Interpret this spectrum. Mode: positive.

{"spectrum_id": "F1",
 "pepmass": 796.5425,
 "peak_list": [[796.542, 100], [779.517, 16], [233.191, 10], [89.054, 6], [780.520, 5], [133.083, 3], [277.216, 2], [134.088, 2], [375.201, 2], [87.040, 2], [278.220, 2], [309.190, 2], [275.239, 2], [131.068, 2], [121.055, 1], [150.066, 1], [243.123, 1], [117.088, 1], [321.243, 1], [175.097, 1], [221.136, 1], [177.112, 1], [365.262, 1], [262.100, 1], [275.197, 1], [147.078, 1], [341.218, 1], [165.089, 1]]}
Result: [M+NH4]+ of C40H74O14; best candidate, uncertain: CCCCCCCCc1ccc(OCCOCCOCCOCCOCCOCCOCCOCCOCCOCCOCCOCCOCCO)cc1. A better scan would help confirm this. Estimated probability 0.53. tR 7.7 min.
Peaks:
796.542 C40H78NO14+ precursor
779.517 C40H75O14+ loss of NH3
375.201 C18H31O8+
321.243 C20H33O3+
309.190 C14H29O7+
277.216 C18H29O2+
275.197 C18H27O2+
243.123 C12H19O5+
221.136 C10H21O5+
175.097 C8H15O4+
165.089 C10H13O2+
Chance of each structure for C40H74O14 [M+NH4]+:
CCCCCCCCc1ccc(OCCOCCOCCOCCOCCOCCOCCOCCOCCOCCOCCOCCOCCO)cc1, p=0.53
other, p=0.47

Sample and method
Source: Citrus sinensis
Instrument: maXis 4G
Extract: ethanol (100%)
Material: leaf
Project: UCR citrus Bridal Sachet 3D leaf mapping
Keywords: citrus, orange, HLB, greening, leaf
